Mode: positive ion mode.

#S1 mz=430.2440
> 40 % at m/z 216.1227 [C10H18NO4+].
10–40 % at m/z 159.0672 / 430.2403 [C21H36NO8+ precursor] / 123.1179 [C9H15+] / 217.1298.
≤ 10 % at m/z 176.0884 / 102.0904 [C5H12NO+] / 179.0677 / 277.1292 [C12H21O7+] / 139.0038 / 123.0427 / 337.1005 / 218.1274.
ID: [M+H]+ of C21H35NO8, probably COC(=O)CCC(=O)OCCN1C(C)(C)CC(OC(=O)CCC(=O)OC)CC1(C)C. Retention time: 3.5 min.
Candidates for C21H35NO8 [M+H]+, with the chance of each: COC(=O)CCC(=O)OCCN1C(C)(C)CC(OC(=O)CCC(=O)OC)CC1(C)C: 76% | none of these: 24%

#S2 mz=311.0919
> 40 % at m/z 247.0753 [C17H11O2+].
10–40 % at m/z 265.0853 [C17H13O3+] / 219.0795 [C16H11O+] / 248.0783 / 237.0890 / 245.0701 / 191.0889 / 107.0508.
≤ 10 % at m/z 231.0806 [C17H11O+] / 227.0594 / 173.0587 [C11H9O2+] / 211.0737 / 145.0656 [C10H9O+] / 309.1661.
ID: Ion C18H15O5+, likely [M+H]+ of C18H14O5; structure open. A better scan would help confirm this. Retention time: 3.5 min.

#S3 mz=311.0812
> 40 % at m/z 156.0768 [C6H10N3O2+ (*Nc1cc(OC)nc(OC)n1)] / 108.0443 [C6H6NO+].
10–40 % at m/z 156.0114 [C6H6NO2S+ (*S(=O)(=O)c1ccc(N)cc1)] / 92.0494 [C6H6N+ (*c1ccc(N)cc1)] / 311.0809 [C12H15N4O4S+ precursor] / 154.0611 [C6H8N3O2+ (*Nc1cc(OC)nc(OC)n1)].
≤ 10 % at m/z 245.1035 [C12H13N4O2+] / 173.0582 / 218.0229 [C6H8N3O4S+ (*S(=O)(=O)Nc1cc(OC)nc(OC)n1)] / 155.0683 / 157.0794 / 230.0803 / 141.0533 / 127.0503.
ID: [M+H]+ of C12H14N4O4S, probably Sulfadimethoxine, COc1cc(NS(=O)(=O)c2ccc(N)cc2)nc(OC)n1. Retention time: 3.9 min.
Candidates for C12H14N4O4S [M+H]+, with the chance of each: Sulfadimethoxine, COc1cc(NS(=O)(=O)c2ccc(N)cc2)nc(OC)n1: 79% | sulphamoprine, COc1cc(OC)nc(NS(=O)(=O)c2ccc(N)cc2)n1: 9% | Sulfadoxine, COc1ncnc(NS(=O)(=O)c2ccc(N)cc2)c1OC: 5% | none of these: 7%

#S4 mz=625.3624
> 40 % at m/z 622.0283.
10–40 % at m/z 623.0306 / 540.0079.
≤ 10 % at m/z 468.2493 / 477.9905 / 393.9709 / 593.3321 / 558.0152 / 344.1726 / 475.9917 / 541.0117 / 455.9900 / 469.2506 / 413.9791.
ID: Ion formula C34H49N4O7+; adduct and structure open. A better scan would help confirm this. Much of the strong signal is not assigned to this ion. Retention time: 4.2 min.

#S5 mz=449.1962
> 40 % at m/z 133.0649 [C9H9O+].
10–40 % at m/z 145.0657 [C10H9O+] / 107.0490 [C7H7O+] / 134.0707 / 239.1051 [C16H15O2+].
≤ 10 % at m/z 105.0699 [C8H9+] / 121.0654 / 311.1427 [C23H19O+] / 137.0475 / 79.0556 [C6H7+] / 147.0842 / 265.1254 / 146.0676 / 361.1412 [C23H21O4+].
ID: Ion C27H29O6+, likely [M+H]+ of C27H28O6; structure open. Retention time: 4.4 min.

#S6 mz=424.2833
> 40 % at m/z 252.2687 [C17H34N+].
10–40 % at m/z 253.2717 / 270.2799 [C17H36NO+].
≤ 10 % at m/z 350.2459 [C17H37NO4P+] / 424.2811 [C20H43NO6P+ precursor] / 271.2812 / 155.0098 [C3H8O5P+] / 406.2766 / 237.1084 / 98.9819 / 163.0730 / 254.2792 / 84.0782 / 198.0528.
ID: Ion C20H43NO6P+, likely [M+H]+ of C20H42NO6P; structure open. Likely class: Glycerophospholipids. Retention time: 6.2 min.

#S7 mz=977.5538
> 40 % at m/z 977.5541 [C51H77N8O9S+ precursor] / 830.4827.
10–40 % at m/z 358.2098 / 618.3352 / 360.2019 / 731.4152 / 949.5505 / 211.1448 / 878.4855 [C46H68N7O8S+] / 408.1962 / 831.4960 [C45H67N8O5S+] / 521.2808 / 864.4601 [C46H66N5O9S+] / 261.1311.
ID: [M+H]+ of C51H76N8O9S; a weak lead is Cyclolinopeptide E, CCC(C)C1NC(=O)C(Cc2ccccc2)NC(=O)C(C(C)CC)NC(=O)C2CCCN2C(=O)C(Cc2ccccc2)NC(=O)C(C(C)C)NC(=O)C(C(C)CC)NC(=O)C(CC[S+](C)[O-])NC1=O or something close to it. Likely class: Carboxylic acids and derivatives. A better scan would help confirm this. Retention time: 6.2 min.
Candidates for C51H76N8O9S [M+H]+, with the chance of each: CCC(C)C1N=C(O)C(Cc2ccccc2)N=C(O)C(CC(C)C)N=C(O)C2CCCN2C(=O)C(Cc2ccccc2)N=C(O)C(C(C)C)N=C(O)C(CC(C)C)N=C(O)C(CC[S+](C)[O-])N=C1O: 30% | Cyclolinopeptide E, CCC(C)C1NC(=O)C(Cc2ccccc2)NC(=O)C(C(C)CC)NC(=O)C2CCCN2C(=O)C(Cc2ccccc2)NC(=O)C(C(C)C)NC(=O)C(C(C)CC)NC(=O)C(CC[S+](C)[O-])NC1=O: 8% | none of these: 62%

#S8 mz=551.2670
> 40 % at m/z 551.2643 [C33H35N4O4+ precursor].
≤ 10 % at m/z 123.0427 / 193.0820 / 279.1185 [C22H15+] / 251.1257 / 293.1322 [C23H17+] / 549.3384 / 197.0756 / 223.0950 / 479.2805 [C31H35N4O+] / 123.0803 [C8H11O+] / 205.1233 [C13H17O2+] / 523.2559 / 307.1519.
ID: Ion formula probably C33H35N4O4+. This ion alone may not settle the call. Retention time: 6.6 min.

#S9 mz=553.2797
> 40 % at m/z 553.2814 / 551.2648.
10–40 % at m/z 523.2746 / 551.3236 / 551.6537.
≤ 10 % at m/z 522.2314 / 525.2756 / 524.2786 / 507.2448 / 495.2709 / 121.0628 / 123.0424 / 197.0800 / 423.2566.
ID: Ion formula probably C30H42NaO8+. A better scan would help confirm this. Retention time: 6.9 min.

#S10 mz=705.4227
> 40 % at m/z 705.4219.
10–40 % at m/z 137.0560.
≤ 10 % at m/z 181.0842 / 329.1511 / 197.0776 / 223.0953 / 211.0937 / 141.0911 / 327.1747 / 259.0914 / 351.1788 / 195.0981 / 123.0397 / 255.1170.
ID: Ion formula probably C32H65O16+. A better scan would help confirm this. Retention time: 6.9 min.

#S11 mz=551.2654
> 40 % at m/z 551.2665 [C33H35N4O4+ precursor].
10–40 % at m/z 522.2264 / 523.2307.
≤ 10 % at m/z 479.2824 [C31H35N4O+] / 524.2335 / 463.2102 [C29H27N4O2+] / 524.2676 / 494.2342 [C32H32NO4+] / 449.1980 [C28H25N4O2+] / 521.2617 / 479.2090 [C29H27N4O3+] / 493.1786 / 251.1267 / 534.2555.
ID: Ion C33H35N4O4+, likely [M+H]+ of C33H34N4O4; structure open. Likely class: Tetrapyrroles and derivatives. Retention time: 7.0 min.
Candidates for C33H34N4O4 [M+H]+, with the chance of each: CCCC1=C(C)c2cc3nc(cc4[nH]c(cc5[nH]c6c(c1n2)C(=O)OC(=O)c6c5C)C(CC)C4C)C(C(C)=O)=C3C: 20% | CCC1=C(C)C2=NC1=CC1=NC3=C(C(=O)OC(=O)C3=C1C)C1=NC(=CC3=NC(=C2)C(CC)=C3C)C(C)C1CCCO (in silico): 5% | none of these: 75%

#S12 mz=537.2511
> 40 % at m/z 537.2493 [C32H33N4O4+ precursor].
10–40 % at m/z 464.2209 [C31H30NO3+].
≤ 10 % at m/z 465.2220 / 509.2581 [C31H33N4O3+] / 535.3810 / 440.2262 / 510.2616 / 478.2279 / 123.0415 / 123.0804 [C8H11O+] / 481.2579 [C30H33N4O2+] / 408.2274 / 193.0818 / 477.2341.
ID: Ion C32H33N4O4+, likely [M+H]+ of C32H32N4O4; structure open. A better scan would help confirm this. Retention time: 7.4 min.
Candidates for C32H32N4O4 [M+H]+, with the chance of each: C=Cc1c(C)c2cc3nc(cc4[nH]c(cc5nc(cc1[nH]2)C(C)=C5CC)c(C)c4C(=O)O)C(CCC(=O)O)=C3C: 8% | CCC1=C(C)C2=CC3=NC(=CC4=NC(=CC5=NC(=CC1=N2)C(C)=C5)C(C)=C4CCC(=O)O)C(CCC(=O)O)=C3C: 4% | none of these: 88%

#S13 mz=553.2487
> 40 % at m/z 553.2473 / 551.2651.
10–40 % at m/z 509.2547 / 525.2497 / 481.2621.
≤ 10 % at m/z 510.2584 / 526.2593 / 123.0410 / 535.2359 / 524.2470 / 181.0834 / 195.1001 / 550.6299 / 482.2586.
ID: Ion formula probably C32H33N4O5+. A better scan would help confirm this. Retention time: 7.6 min.

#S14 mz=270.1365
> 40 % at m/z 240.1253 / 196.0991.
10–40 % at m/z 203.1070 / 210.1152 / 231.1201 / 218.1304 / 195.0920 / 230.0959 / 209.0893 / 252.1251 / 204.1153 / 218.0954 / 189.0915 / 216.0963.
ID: Losses from the precursor: H2O to 252.1251, CH2O to 240.1253, C2H4O2 to 210.1152. Formula: undetermined. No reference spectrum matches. Retention time: 7.9 min.

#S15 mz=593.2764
> 40 % at m/z 593.2747 [C32H42NaO9+ precursor].
10–40 % at m/z 533.2552.
≤ 10 % at m/z 534.2572 / 123.0406 / 591.2653 / 181.0836 / 461.2323 / 460.2268 / 223.0965 / 565.2797 [C31H42NaO8+] / 535.2666 / 295.1537 / 447.2197 [C28H31O5+] / 137.0564.
ID: Ion formula probably C32H42NaO9+. A better scan would help confirm this. Retention time: 8.1 min.

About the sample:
Organism or sample type: Ceratotherium simum simum
Instrument: maXis
Preparation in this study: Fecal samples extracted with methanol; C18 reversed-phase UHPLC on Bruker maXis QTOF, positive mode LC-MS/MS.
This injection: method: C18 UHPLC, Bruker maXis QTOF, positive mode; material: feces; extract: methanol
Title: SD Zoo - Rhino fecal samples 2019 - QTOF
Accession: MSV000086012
